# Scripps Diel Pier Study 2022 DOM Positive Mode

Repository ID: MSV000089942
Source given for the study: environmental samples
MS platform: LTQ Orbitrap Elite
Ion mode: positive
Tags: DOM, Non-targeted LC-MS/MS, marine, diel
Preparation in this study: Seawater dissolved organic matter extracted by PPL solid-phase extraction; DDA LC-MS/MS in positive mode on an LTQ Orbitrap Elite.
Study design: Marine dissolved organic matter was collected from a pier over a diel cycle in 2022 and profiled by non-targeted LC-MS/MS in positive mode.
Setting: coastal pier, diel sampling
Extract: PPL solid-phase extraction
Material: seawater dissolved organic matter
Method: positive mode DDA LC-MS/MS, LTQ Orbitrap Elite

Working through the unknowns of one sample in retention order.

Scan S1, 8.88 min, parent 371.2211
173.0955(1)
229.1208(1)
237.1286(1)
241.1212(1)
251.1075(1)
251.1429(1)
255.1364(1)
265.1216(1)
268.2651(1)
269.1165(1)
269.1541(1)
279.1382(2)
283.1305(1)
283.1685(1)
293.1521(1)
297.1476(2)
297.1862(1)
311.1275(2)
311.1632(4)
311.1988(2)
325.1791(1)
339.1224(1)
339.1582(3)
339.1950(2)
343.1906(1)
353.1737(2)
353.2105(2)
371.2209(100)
Tentative composition C23H31O4+.
Fragment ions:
371.2209: C23H31O4+ precursor
353.2105: C23H29O3+ (loss of H2O)
339.1950: C22H27O3+ (loss of CH4O)
325.1791: C21H25O3+ (loss of C2H6O)
311.1988: C21H27O2+ (loss of C2H4O2)
311.1632: C20H23O3+ (loss of C3H8O)
297.1476: C19H21O3+ (loss of C4H10O)
293.1521: C20H21O2+ (loss of C3H10O2)
283.1685: C19H23O2+ (loss of C4H8O2)
269.1165: C17H17O3+
255.1364: C17H19O2+
251.1429: C18H19O+
241.1212: C16H17O2+
229.1208: C15H17O2+
173.0955: C12H13O+

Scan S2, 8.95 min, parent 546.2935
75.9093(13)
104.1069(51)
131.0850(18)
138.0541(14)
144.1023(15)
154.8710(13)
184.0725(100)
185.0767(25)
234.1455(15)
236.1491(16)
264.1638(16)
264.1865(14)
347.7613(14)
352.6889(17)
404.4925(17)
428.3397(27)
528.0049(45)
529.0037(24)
Small ions: 138.0541 C7H8NO2+, 131.0850 C10H11+, 104.1069 C5H14NO+. Often a marker: 104.1069 (choline); isomers are possible.

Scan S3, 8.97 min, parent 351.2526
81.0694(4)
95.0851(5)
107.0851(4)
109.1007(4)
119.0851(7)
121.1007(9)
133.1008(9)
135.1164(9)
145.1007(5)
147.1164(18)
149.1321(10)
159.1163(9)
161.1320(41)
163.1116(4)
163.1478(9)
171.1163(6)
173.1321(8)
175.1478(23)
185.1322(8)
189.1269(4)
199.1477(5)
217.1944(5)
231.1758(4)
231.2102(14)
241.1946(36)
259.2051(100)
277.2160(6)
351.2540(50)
Likely the lipid MG 18:4 (C21H34O4, [M+H]+).
Fragment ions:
351.2540: C21H35O4+ precursor
277.2160: C18H29O2+ (loss of C3H6O2)
259.2051: C18H27O+ (loss of C3H8O3)
241.1946: C18H25+
231.2102: C17H27+
217.1944: C16H25+
189.1269: C13H17O+
185.1322: C14H17+
175.1478: C13H19+
173.1321: C13H17+
171.1163: C13H15+
163.1478: C12H19+
161.1320: C12H17+
159.1163: C12H15+
149.1321: C11H17+
147.1164: C11H15+
145.1007: C11H13+
135.1164: C10H15+
133.1008: C10H13+
121.1007: C9H13+
119.0851: C9H11+
109.1007: C8H13+
107.0851: C8H11+
95.0851: C7H11+
81.0694: C6H9+

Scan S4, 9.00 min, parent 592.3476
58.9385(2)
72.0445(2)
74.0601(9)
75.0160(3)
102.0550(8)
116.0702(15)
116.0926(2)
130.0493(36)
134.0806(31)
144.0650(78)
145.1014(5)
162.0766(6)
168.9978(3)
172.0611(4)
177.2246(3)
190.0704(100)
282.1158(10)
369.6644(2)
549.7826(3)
Small ions: 162.0766 C7H8N5+, 144.0650 C6H10NO3+, 134.0806 C5H12NO3+, 130.0493 C5H8NO3+, 116.0702 C5H10NO2+, 102.0550 C4H8NO2+, 74.0601 C3H8NO+.

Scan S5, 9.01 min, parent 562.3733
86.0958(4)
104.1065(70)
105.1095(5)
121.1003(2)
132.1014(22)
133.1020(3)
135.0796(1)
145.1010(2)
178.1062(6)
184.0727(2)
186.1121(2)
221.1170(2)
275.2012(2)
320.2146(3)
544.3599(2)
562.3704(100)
[M+H]+ of C32H51NO7; a weak lead is LDGCC 22:6, CCC=CCC=CCC=CCC=CCC=CCC=CCCC(=O)OCC(O)COC(OCC[N+](C)(C)C)C(=O)[O-] or something close to it.
Possible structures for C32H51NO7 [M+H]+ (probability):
LDGCC 22:6, CCC=CCC=CCC=CCC=CCC=CCC=CCCC(=O)OCC(O)COC(OCC[N+](C)(C)C)C(=O)[O-], p=0.64
CCC=CCC=CCC=CCC=CCC=CCC=CCCC(=O)OC(CO)COC(OCC[N+](C)(C)C)C(=O)[O-] (in silico), p=0.03
none of these, p=0.33
Fragment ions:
562.3704: C32H52NO7+ precursor
178.1062: C7H16NO4+
132.1014: C6H14NO2+
104.1065: C5H14NO+
86.0958: C5H12N+

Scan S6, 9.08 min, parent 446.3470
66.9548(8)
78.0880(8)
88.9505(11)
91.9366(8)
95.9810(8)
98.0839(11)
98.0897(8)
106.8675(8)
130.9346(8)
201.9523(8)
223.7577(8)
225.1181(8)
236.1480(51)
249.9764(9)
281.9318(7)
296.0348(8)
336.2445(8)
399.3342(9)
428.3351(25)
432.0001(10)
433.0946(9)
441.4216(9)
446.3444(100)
Tentative composition C24H48NO6+.

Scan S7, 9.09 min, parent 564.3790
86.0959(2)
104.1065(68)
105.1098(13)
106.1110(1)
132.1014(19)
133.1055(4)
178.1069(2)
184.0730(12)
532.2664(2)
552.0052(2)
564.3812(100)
Tentative formulas, best first: C34H50N3O4+ (53% of fragment height). Small ions: 132.1014 C6H14NO2+, 104.1065 C5H14NO+. Often a marker: 104.1065 (choline); isomers are possible.

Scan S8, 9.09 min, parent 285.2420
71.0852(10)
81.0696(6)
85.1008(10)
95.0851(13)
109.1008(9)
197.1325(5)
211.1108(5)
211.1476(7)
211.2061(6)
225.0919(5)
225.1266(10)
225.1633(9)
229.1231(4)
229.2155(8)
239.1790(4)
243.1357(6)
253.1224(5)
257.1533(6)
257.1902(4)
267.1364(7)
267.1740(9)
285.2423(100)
Ion formula C17H33O3+; adduct and structure open. This scan alone may not settle the call.

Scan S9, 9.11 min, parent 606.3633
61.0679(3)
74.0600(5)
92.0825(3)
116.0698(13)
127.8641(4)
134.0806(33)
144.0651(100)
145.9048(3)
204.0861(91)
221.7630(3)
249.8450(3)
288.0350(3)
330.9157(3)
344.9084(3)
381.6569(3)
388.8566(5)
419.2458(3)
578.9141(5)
Tentative formulas, best first: C33H52NO9+ (60% of fragment height). Small ions: 144.0651 C6H10NO3+, 134.0806 C5H12NO3+, 116.0698 C5H10NO2+, 74.0600 C3H8NO+.

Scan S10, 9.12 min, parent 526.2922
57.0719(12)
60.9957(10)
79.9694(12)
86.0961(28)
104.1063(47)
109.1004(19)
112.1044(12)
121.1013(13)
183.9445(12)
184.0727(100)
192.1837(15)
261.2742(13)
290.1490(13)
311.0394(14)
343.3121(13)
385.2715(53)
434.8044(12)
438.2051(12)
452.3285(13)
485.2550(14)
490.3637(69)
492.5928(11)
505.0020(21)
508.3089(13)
Tentative composition C27H45NO7P+.

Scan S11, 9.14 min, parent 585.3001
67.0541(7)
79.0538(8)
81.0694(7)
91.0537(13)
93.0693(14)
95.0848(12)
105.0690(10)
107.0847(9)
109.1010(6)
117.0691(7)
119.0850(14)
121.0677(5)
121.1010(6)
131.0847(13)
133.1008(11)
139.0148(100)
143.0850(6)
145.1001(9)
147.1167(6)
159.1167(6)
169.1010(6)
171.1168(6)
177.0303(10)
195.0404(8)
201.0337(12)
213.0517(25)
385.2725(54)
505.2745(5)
Small ions: 171.1168 C13H15+, 169.1010 C13H13+, 159.1167 C12H15+, 147.1167 C11H15+, 145.1001 C11H13+, 143.0850 C11H11+, 133.1008 C10H13+, 131.0847 C10H11+, 121.1010 C9H13+, 119.0850 C9H11+, 117.0691 C9H9+, 109.1010 C8H13+, 107.0847 C8H11+, 105.0690 C8H9+, 95.0848 C7H11+, 93.0693 C7H9+, 91.0537 C7H7+, 81.0694 C6H9+, 79.0538 C6H7+, 67.0541 C5H7+.

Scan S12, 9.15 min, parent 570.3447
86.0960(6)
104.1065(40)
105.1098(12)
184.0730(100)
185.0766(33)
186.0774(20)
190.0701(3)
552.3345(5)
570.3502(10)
Tentatively the lipid LPC 22:6 (C30H50NO7P, [M+H]+). What was isolated is the M+2 isotope of that ion.

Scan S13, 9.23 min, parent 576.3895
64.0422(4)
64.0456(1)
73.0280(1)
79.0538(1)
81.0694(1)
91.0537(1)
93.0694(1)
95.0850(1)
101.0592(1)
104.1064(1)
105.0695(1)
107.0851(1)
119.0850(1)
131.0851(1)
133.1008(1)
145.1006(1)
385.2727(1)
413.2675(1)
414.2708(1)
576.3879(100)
Tentative composition C33H54NO7+. This scan alone may not settle the call.
Fragment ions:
576.3879: C33H54NO7+ precursor
413.2675: C26H37O4+
385.2727: C25H37O3+
145.1006: C11H13+
133.1008: C10H13+
131.0851: C10H11+
119.0850: C9H11+
107.0851: C8H11+
105.0695: C8H9+
104.1064: C5H14NO+
101.0592: C5H9O2+
95.0850: C7H11+
93.0694: C7H9+
91.0537: C7H7+
81.0694: C6H9+
79.0538: C6H7+
73.0280: C3H5O2+

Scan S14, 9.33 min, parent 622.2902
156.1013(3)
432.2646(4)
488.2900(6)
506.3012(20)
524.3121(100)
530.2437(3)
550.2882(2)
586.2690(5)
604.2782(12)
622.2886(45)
Precursor loses H2O to 604.2782, H3PO4 to 524.3121.

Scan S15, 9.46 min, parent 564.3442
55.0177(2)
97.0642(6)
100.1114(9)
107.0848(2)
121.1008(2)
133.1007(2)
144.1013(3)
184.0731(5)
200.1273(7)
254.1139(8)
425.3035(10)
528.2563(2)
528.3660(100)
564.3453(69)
Precursor loses HCl to 528.3660. Small ions: 100.1114 C6H14N+, 97.0642 C6H9O+.

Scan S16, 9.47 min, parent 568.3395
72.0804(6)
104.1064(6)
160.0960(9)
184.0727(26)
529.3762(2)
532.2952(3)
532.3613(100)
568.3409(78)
Precursor loses HCl to 532.3613. Small ions: 160.0960 C7H14NO3+, 104.1064 C5H14NO+, 72.0804 C4H10N+.

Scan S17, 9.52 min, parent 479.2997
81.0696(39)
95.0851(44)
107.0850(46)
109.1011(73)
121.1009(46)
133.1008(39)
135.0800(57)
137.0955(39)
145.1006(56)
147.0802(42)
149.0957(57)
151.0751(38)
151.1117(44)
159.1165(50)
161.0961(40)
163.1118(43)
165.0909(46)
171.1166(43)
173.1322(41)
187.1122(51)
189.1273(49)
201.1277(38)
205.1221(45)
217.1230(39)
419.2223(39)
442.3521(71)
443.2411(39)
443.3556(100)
Tentative composition C27H43O7+.
Fragment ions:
205.1221: C13H17O2+
189.1273: C13H17O+
173.1322: C13H17+
171.1166: C13H15+
165.0909: C10H13O2+
163.1118: C11H15O+
161.0961: C11H13O+
159.1165: C12H15+
151.1117: C10H15O+
151.0751: C9H11O2+
149.0957: C10H13O+
147.0802: C10H11O+
145.1006: C11H13+
137.0955: C9H13O+
135.0800: C9H11O+
133.1008: C10H13+
121.1009: C9H13+
109.1011: C8H13+
107.0850: C8H11+
95.0851: C7H11+
81.0696: C6H9+

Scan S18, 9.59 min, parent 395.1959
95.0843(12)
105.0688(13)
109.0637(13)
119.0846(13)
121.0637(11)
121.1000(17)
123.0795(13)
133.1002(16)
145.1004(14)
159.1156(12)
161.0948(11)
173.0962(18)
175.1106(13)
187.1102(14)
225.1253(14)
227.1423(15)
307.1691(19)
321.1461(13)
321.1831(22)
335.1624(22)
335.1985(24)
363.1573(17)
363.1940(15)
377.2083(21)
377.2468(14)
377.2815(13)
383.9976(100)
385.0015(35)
Tentative composition C23H27N2O4+. This scan alone may not settle the call.
Fragment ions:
335.1624: C22H23O3+ (loss of CH4N2O)
321.1831: C22H25O2+ (loss of CH2N2O2)
307.1691: C21H23O2+ (loss of C2H4N2O2)
227.1423: C16H19O+
187.1102: C13H15O+
175.1106: C12H15O+
173.0962: C12H13O+
161.0948: C11H13O+
159.1156: C12H15+
145.1004: C11H13+
133.1002: C10H13+
123.0795: C8H11O+
121.1000: C9H13+
121.0637: C8H9O+
119.0846: C9H11+
109.0637: C7H9O+
105.0688: C8H9+
95.0843: C7H11+

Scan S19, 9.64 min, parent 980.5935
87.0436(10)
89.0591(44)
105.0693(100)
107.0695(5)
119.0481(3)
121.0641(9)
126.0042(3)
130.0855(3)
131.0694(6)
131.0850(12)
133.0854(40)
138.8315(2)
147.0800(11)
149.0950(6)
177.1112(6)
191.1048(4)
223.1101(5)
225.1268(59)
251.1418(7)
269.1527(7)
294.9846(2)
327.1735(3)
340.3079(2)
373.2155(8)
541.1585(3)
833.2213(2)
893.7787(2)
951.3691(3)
Small ions: 133.0854 C6H13O3+, 131.0850 C10H11+, 121.0641 C8H9O+, 105.0693 C8H9+, 89.0591 C4H9O2+, 87.0436 C4H7O2+. Often a marker: 133.0854 (polyethylene glycol unit), 89.0591 (polyethylene glycol unit); isomers are possible.
